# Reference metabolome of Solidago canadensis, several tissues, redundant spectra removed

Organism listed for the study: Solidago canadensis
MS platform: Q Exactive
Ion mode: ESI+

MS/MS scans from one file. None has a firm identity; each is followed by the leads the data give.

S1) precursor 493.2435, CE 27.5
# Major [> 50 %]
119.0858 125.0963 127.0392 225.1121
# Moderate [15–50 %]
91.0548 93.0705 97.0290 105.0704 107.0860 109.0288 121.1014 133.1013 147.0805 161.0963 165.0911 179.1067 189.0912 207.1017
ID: Best ion formula, uncertain: C26H37O9+.
Peak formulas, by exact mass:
  m/z 91.0548 C7H7+
  m/z 93.0705 C7H9+
  m/z 97.0290 C5H5O2+
  m/z 105.0704 C8H9+
  m/z 107.0860 C8H11+
  m/z 109.0288 C6H5O2+
  m/z 119.0858 C9H11+
  m/z 121.1014 C9H13+
  m/z 125.0963 C8H13O+
  m/z 127.0392 C6H7O3+
  m/z 133.1013 C10H13+
  m/z 147.0805 C10H11O+
  m/z 161.0963 C11H13O+
  m/z 165.0911 C10H13O2+
  m/z 179.1067 C11H15O2+
  m/z 189.0912 C12H13O2+
  m/z 207.1017 C12H15O3+
  m/z 225.1121 C12H17O4+

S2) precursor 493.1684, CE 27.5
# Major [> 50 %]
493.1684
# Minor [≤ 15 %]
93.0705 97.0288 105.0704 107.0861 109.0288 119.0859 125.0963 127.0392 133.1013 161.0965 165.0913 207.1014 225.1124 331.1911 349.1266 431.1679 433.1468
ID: Best ion formula, uncertain: C22H30NaO11+.
Peak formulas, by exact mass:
  m/z 93.0705 C7H9+
  m/z 97.0288 C5H5O2+
  m/z 105.0704 C8H9+
  m/z 107.0861 C8H11+
  m/z 109.0288 C6H5O2+
  m/z 119.0859 C9H11+
  m/z 125.0963 C8H13O+
  m/z 127.0392 C6H7O3+
  m/z 133.1013 C10H13+
  m/z 161.0965 C11H13O+
  m/z 165.0913 C10H13O2+
  m/z 207.1014 C12H15O3+
  m/z 225.1124 C12H17O4+
  m/z 331.1911 C20H27O4+
  m/z 349.1266 C16H22NaO7+
  m/z 431.1679 C21H28NaO8+ (CH2O3 lost)
  m/z 433.1468 C20H26NaO9+ (C2H4O2 lost)
  m/z 493.1684 C22H30NaO11+ (precursor)

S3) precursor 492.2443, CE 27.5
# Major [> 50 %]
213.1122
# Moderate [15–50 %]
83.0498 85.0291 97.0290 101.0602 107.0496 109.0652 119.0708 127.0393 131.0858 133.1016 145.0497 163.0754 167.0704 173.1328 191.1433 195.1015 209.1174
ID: Best ion formula, uncertain: C22H38NO11+.
Peak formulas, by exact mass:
  m/z 83.0498 C5H7O+
  m/z 85.0291 C4H5O2+
  m/z 97.0290 C5H5O2+
  m/z 101.0602 C5H9O2+
  m/z 107.0496 C7H7O+
  m/z 109.0652 C7H9O+
  m/z 119.0708 C5H11O3+
  m/z 127.0393 C6H7O3+
  m/z 131.0858 C10H11+
  m/z 133.1016 C10H13+
  m/z 145.0497 C6H9O4+
  m/z 163.0754 C10H11O2+
  m/z 167.0704 C9H11O3+
  m/z 173.1328 C13H17+
  m/z 191.1433 C13H19O+
  m/z 195.1015 C11H15O3+
  m/z 209.1174 C12H17O3+
  m/z 213.1122 C11H17O4+

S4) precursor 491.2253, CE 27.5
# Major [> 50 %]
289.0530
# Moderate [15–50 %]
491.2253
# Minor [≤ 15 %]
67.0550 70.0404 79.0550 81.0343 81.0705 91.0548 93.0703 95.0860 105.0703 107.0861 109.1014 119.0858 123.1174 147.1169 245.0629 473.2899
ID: Best ion formula, uncertain: C24H36NaO9+.
Peak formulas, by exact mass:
  m/z 67.0550 C5H7+
  m/z 79.0550 C6H7+
  m/z 81.0705 C6H9+
  m/z 91.0548 C7H7+
  m/z 93.0703 C7H9+
  m/z 95.0860 C7H11+
  m/z 105.0703 C8H9+
  m/z 107.0861 C8H11+
  m/z 109.1014 C8H13+
  m/z 119.0858 C9H11+
  m/z 147.1169 C11H15+
  m/z 245.0629 C8H14NaO7+
  m/z 289.0530 C9H14NaO9+
  m/z 491.2253 C24H36NaO9+ (precursor)

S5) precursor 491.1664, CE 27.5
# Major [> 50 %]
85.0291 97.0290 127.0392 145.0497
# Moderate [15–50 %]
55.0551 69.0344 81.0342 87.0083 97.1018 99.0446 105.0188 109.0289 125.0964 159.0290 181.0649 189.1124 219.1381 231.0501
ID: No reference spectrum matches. Candidate ion formulas, none certain: C23H27N2O10+ (score 0.44, explains 88%). Fragments with one fitting formula: 127.0392 C6H7O3+, 125.0964 C8H13O+, 109.0289 C6H5O2+, 105.0188 C3H5O4+, 99.0446 C5H7O2+, 97.1018 C7H13+, 97.0290 C5H5O2+, 87.0083 C3H3O3+, 85.0291 C4H5O2+, 81.0342 C5H5O+.

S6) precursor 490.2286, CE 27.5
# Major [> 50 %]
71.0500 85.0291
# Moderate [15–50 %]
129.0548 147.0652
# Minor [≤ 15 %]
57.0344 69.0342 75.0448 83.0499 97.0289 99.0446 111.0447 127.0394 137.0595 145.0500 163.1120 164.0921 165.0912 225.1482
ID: Tentatively Eugenol rutinoside, C=CCc1ccc(OC2OC(COC3OC(C)C(O)C(O)C3O)C(O)C(O)C2O)c(OC)c1 or a related isomer (C22H32O11, [M+NH4]+).
Possible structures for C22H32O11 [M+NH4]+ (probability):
  Eugenol rutinoside, C=CCc1ccc(OC2OC(COC3OC(C)C(O)C(O)C3O)C(O)C(O)C2O)c(OC)c1 (0.35)
  something else (0.65)
Peak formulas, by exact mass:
  m/z 57.0344 C3H5O+
  m/z 71.0500 C4H7O+
  m/z 75.0448 C3H7O2+
  m/z 83.0499 C5H7O+
  m/z 85.0291 C4H5O2+
  m/z 97.0289 C5H5O2+
  m/z 127.0394 C6H7O3+
  m/z 129.0548 C6H9O3+
  m/z 137.0595 C8H9O2+
  m/z 147.0652 C6H11O4+
  m/z 164.0921 C6H14NO4+
  m/z 165.0912 C10H13O2+
  m/z 225.1482 C13H21O3+

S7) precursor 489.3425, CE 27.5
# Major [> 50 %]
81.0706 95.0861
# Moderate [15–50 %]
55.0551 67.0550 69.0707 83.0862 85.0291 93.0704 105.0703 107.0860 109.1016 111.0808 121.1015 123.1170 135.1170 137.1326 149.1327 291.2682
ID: C26H49O8+; most likely C26H48O8 as [M+H]+. No structure assigned.
Peak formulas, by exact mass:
  m/z 55.0551 C4H7+
  m/z 67.0550 C5H7+
  m/z 69.0707 C5H9+
  m/z 81.0706 C6H9+
  m/z 83.0862 C6H11+
  m/z 85.0291 C4H5O2+
  m/z 93.0704 C7H9+
  m/z 95.0861 C7H11+
  m/z 105.0703 C8H9+
  m/z 107.0860 C8H11+
  m/z 109.1016 C8H13+
  m/z 111.0808 C7H11O+
  m/z 121.1015 C9H13+
  m/z 123.1170 C9H15+
  m/z 135.1170 C10H15+
  m/z 137.1326 C10H17+
  m/z 149.1327 C11H17+
  m/z 291.2682 C20H35O+

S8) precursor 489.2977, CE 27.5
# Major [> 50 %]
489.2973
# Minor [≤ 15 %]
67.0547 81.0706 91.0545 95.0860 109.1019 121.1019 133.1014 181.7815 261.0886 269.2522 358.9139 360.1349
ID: A weak lead: LPA 22:3, C25H45O7P, [M+H]+.
Peak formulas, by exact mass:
  m/z 67.0547 C5H7+
  m/z 81.0706 C6H9+
  m/z 91.0545 C7H7+
  m/z 95.0860 C7H11+
  m/z 109.1019 C8H13+
  m/z 121.1019 C9H13+
  m/z 133.1014 C10H13+
  m/z 261.0886 C11H18O5P+
  m/z 489.2973 C25H46O7P+ (precursor)

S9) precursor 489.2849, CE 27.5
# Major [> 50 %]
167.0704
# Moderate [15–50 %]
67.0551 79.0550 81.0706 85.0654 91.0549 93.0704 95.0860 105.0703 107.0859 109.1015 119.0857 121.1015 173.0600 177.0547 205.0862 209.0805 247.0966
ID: Best ion formula, uncertain: C28H41O7+.
Peak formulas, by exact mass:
  m/z 67.0551 C5H7+
  m/z 79.0550 C6H7+
  m/z 81.0706 C6H9+
  m/z 85.0654 C5H9O+
  m/z 91.0549 C7H7+
  m/z 93.0704 C7H9+
  m/z 95.0860 C7H11+
  m/z 105.0703 C8H9+
  m/z 107.0859 C8H11+
  m/z 109.1015 C8H13+
  m/z 119.0857 C9H11+
  m/z 121.1015 C9H13+
  m/z 167.0704 C9H11O3+
  m/z 173.0600 C11H9O2+
  m/z 177.0547 C10H9O3+
  m/z 205.0862 C12H13O3+
  m/z 209.0805 C11H13O4+
  m/z 247.0966 C14H15O4+

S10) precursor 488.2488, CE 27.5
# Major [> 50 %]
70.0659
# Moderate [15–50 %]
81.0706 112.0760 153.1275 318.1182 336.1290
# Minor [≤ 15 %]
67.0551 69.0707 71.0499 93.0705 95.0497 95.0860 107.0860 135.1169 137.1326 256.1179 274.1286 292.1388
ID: Best ion formula, uncertain: C23H38NO10+. This spectrum alone may not be enough to confirm it.
Peak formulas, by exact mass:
  m/z 67.0551 C5H7+
  m/z 69.0707 C5H9+
  m/z 70.0659 C4H8N+
  m/z 71.0499 C4H7O+
  m/z 81.0706 C6H9+
  m/z 93.0705 C7H9+
  m/z 95.0497 C6H7O+
  m/z 95.0860 C7H11+
  m/z 107.0860 C8H11+
  m/z 112.0760 C6H10NO+
  m/z 135.1169 C10H15+
  m/z 137.1326 C10H17+
  m/z 153.1275 C10H17O+
  m/z 256.1179 C12H18NO5+
  m/z 274.1286 C12H20NO6+
  m/z 292.1388 C12H22NO7+
  m/z 318.1182 C13H20NO8+
  m/z 336.1290 C13H22NO9+

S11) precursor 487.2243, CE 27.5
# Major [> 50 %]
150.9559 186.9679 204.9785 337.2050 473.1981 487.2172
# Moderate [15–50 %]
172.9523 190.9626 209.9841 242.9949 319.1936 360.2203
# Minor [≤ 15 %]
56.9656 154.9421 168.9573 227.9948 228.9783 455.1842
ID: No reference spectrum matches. No confident formula.

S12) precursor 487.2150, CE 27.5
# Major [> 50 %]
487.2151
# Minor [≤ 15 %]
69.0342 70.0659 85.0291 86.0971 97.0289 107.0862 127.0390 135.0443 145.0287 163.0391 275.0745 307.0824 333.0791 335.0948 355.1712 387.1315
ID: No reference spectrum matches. No confident formula. Fragments with one fitting formula: 127.0390 C6H7O3+, 107.0862 C8H11+, 97.0289 C5H5O2+, 86.0971 C5H12N+, 85.0291 C4H5O2+, 70.0659 C4H8N+, 69.0342 C4H5O+. Often a marker: 70.0659 (proline immonium); isomers are possible.

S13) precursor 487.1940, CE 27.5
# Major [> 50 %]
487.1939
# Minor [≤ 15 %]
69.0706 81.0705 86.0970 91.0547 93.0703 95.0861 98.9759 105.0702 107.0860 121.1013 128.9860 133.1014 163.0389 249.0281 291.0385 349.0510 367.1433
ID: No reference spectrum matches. No confident formula. Fragments with one fitting formula: 133.1014 C10H13+, 121.1013 C9H13+, 107.0860 C8H11+, 105.0702 C8H9+, 95.0861 C7H11+, 93.0703 C7H9+, 91.0547 C7H7+, 86.0970 C5H12N+, 81.0705 C6H9+, 69.0706 C5H9+. Often a marker: 91.0547 (benzyl or tropylium), 86.0970 (leucine or isoleucine immonium); isomers are possible.

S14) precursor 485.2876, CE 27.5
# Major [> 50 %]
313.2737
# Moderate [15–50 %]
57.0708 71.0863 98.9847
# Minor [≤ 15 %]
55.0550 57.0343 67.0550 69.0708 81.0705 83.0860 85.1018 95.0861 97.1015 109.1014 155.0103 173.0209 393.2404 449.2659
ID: A weak lead: LPG 16:0, C22H45O9P, [M+H]+.
Peak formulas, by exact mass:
  m/z 57.0708 C4H9+
  m/z 69.0708 C5H9+
  m/z 71.0863 C5H11+
  m/z 81.0705 C6H9+
  m/z 83.0860 C6H11+
  m/z 85.1018 C6H13+
  m/z 95.0861 C7H11+
  m/z 98.9847 H4O4P+
  m/z 155.0103 C3H8O5P+
  m/z 313.2737 C19H37O3+
  m/z 449.2659 C22H42O7P+ (2 H2O lost)

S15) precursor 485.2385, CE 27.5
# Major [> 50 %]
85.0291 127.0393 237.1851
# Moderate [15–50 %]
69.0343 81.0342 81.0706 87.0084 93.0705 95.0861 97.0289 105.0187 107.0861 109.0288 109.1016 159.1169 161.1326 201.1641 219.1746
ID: C24H37O10+; most likely C24H36O10 as [M+H]+. No structure assigned.
Peak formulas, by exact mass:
  m/z 69.0343 C4H5O+
  m/z 81.0342 C5H5O+
  m/z 81.0706 C6H9+
  m/z 85.0291 C4H5O2+
  m/z 87.0084 C3H3O3+
  m/z 93.0705 C7H9+
  m/z 95.0861 C7H11+
  m/z 97.0289 C5H5O2+
  m/z 105.0187 C3H5O4+
  m/z 107.0861 C8H11+
  m/z 109.0288 C6H5O2+
  m/z 109.1016 C8H13+
  m/z 127.0393 C6H7O3+
  m/z 159.1169 C12H15+
  m/z 161.1326 C12H17+
  m/z 201.1641 C15H21+
  m/z 219.1746 C15H23O+
  m/z 237.1851 C15H25O2+

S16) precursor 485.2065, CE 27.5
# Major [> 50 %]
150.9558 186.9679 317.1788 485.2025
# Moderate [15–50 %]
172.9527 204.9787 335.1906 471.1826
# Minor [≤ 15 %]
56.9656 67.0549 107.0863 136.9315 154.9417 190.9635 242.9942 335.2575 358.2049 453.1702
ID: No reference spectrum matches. No confident formula. Fragments with one fitting formula: 107.0863 C8H11+, 67.0549 C5H7+.

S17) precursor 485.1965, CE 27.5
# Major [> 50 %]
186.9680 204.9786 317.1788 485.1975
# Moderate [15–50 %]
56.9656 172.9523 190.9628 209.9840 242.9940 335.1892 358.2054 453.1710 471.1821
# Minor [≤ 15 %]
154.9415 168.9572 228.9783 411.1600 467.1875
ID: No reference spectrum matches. No confident formula. Mass differences fit H2O to 467.1875, CH4O to 453.1710.

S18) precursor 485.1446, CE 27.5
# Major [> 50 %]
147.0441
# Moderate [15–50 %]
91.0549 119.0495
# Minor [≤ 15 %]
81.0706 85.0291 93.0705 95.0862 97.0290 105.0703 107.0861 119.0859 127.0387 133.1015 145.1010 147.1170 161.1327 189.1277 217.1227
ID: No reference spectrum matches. Candidate ion formulas, none certain: C25H25O10+ (score 0.90, explains 100%). Assuming C25H25O10+: fragment formulas: 217.1227 C14H17O2+, 189.1277 C13H17O+, 161.1327 C12H17+, 147.1170 C11H15+, 147.0441 C9H7O2+, 145.1010 C11H13+, 133.1015 C10H13+, 127.0387 C6H7O3+, 119.0859 C9H11+, 119.0495 C8H7O+, 107.0861 C8H11+, 105.0703 C8H9+, 95.0862 C7H11+, 93.0705 C7H9+, 91.0549 C7H7+, 85.0291 C4H5O2+, 81.0706 C6H9+.

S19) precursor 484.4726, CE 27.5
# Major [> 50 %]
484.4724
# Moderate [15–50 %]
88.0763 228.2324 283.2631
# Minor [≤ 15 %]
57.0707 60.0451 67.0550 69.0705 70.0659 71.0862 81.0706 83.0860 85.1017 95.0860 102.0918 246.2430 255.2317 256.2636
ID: Best ion formula, uncertain: C30H62NO3+.
Peak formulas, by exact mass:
  m/z 57.0707 C4H9+
  m/z 67.0550 C5H7+
  m/z 69.0705 C5H9+
  m/z 70.0659 C4H8N+
  m/z 71.0862 C5H11+
  m/z 81.0706 C6H9+
  m/z 83.0860 C6H11+
  m/z 85.1017 C6H13+
  m/z 88.0763 C4H10NO+
  m/z 95.0860 C7H11+
  m/z 102.0918 C5H12NO+
  m/z 228.2324 C14H30NO+
  m/z 246.2430 C14H32NO2+
  m/z 255.2317 C16H31O2+
  m/z 256.2636 C16H34NO+
  m/z 283.2631 C18H35O2+
  m/z 484.4724 C30H62NO3+ (precursor)

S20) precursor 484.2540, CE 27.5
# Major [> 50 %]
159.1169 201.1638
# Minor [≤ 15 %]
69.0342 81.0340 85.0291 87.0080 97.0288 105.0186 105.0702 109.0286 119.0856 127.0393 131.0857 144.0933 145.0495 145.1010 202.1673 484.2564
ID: C24H38NO9+; most likely C24H34O9 as [M+NH4]+. No structure assigned.
Peak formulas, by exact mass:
  m/z 85.0291 C4H5O2+
  m/z 105.0186 C3H5O4+
  m/z 127.0393 C6H7O3+
  m/z 131.0857 C10H11+
  m/z 159.1169 C12H15+
  m/z 201.1638 C15H21+
  m/z 484.2564 C24H38NO9+ (precursor)

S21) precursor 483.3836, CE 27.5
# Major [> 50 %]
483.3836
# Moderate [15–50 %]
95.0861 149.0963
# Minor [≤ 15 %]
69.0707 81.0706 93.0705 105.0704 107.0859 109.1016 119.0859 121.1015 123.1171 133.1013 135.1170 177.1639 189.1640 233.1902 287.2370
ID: Best ion formula, uncertain: C32H51O3+. This spectrum alone may not be enough to confirm it.
Peak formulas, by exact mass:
  m/z 69.0707 C5H9+
  m/z 81.0706 C6H9+
  m/z 93.0705 C7H9+
  m/z 95.0861 C7H11+
  m/z 105.0704 C8H9+
  m/z 107.0859 C8H11+
  m/z 109.1016 C8H13+
  m/z 119.0859 C9H11+
  m/z 121.1015 C9H13+
  m/z 123.1171 C9H15+
  m/z 133.1013 C10H13+
  m/z 135.1170 C10H15+
  m/z 149.0963 C10H13O+
  m/z 177.1639 C13H21+
  m/z 189.1640 C14H21+
  m/z 233.1902 C16H25O+
  m/z 287.2370 C20H31O+
  m/z 483.3836 C32H51O3+ (precursor)

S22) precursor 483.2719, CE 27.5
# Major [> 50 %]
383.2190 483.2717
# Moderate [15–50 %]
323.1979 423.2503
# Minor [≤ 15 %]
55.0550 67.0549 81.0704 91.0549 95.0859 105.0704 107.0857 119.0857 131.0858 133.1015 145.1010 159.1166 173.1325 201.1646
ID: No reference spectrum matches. Candidate ion formulas, none certain: C22H44O9P+ (score 0.54, explains 90%); C27H40NaO6+ (score 0.17, explains 93%). Top candidate: [M+H]+ of C22H43O9P. Assuming C22H44O9P+: fragment formulas: 423.2503 C20H40O7P+, 383.2190 C17H36O7P+, 323.1979 C15H32O5P+, 201.1646 C15H21+, 173.1325 C13H17+, 159.1166 C12H15+, 145.1010 C11H13+, 133.1015 C10H13+, 131.0858 C10H11+, 119.0857 C9H11+, 107.0857 C8H11+, 105.0704 C8H9+, 95.0859 C7H11+, 91.0549 C7H7+, 81.0704 C6H9+, 67.0549 C5H7+, 55.0550 C4H7+. Mass differences fit C2H4O2 to 423.2503.

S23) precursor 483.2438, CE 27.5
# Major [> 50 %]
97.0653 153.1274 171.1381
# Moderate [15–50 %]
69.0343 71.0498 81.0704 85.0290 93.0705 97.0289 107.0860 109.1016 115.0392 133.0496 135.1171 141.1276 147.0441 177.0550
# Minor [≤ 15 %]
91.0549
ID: C21H39O12+; most likely C21H38O12 as [M+H]+. No structure assigned.
Peak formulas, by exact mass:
  m/z 69.0343 C4H5O+
  m/z 71.0498 C4H7O+
  m/z 81.0704 C6H9+
  m/z 85.0290 C4H5O2+
  m/z 91.0549 C7H7+
  m/z 93.0705 C7H9+
  m/z 97.0289 C5H5O2+
  m/z 97.0653 C6H9O+
  m/z 107.0860 C8H11+
  m/z 109.1016 C8H13+
  m/z 115.0392 C5H7O3+
  m/z 133.0496 C5H9O4+
  m/z 135.1171 C10H15+
  m/z 141.1276 C9H17O+
  m/z 147.0441 C9H7O2+
  m/z 153.1274 C10H17O+
  m/z 171.1381 C10H19O2+
  m/z 177.0550 C10H9O3+

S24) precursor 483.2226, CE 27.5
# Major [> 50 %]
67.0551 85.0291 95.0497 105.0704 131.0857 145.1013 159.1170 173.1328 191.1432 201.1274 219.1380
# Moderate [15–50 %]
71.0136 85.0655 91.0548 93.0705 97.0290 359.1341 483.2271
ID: Best ion formula, uncertain: C24H35O10+.
Peak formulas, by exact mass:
  m/z 67.0551 C5H7+
  m/z 71.0136 C3H3O2+
  m/z 85.0291 C4H5O2+
  m/z 85.0655 C5H9O+
  m/z 91.0548 C7H7+
  m/z 93.0705 C7H9+
  m/z 95.0497 C6H7O+
  m/z 97.0290 C5H5O2+
  m/z 105.0704 C8H9+
  m/z 131.0857 C10H11+
  m/z 145.1013 C11H13+
  m/z 159.1170 C12H15+
  m/z 173.1328 C13H17+
  m/z 191.1432 C13H19O+
  m/z 201.1274 C14H17O+
  m/z 219.1380 C14H19O2+
  m/z 359.1341 C16H23O9+
  m/z 483.2271 C24H35O10+ (precursor)

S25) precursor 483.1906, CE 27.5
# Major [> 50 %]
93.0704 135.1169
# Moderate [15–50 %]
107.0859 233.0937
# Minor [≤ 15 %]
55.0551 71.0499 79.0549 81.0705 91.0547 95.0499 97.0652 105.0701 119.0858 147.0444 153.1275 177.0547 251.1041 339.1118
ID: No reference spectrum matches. No confident formula. Fragments with one fitting formula: 153.1275 C10H17O+, 135.1169 C10H15+, 107.0859 C8H11+, 93.0704 C7H9+, 91.0547 C7H7+, 79.0549 C6H7+.
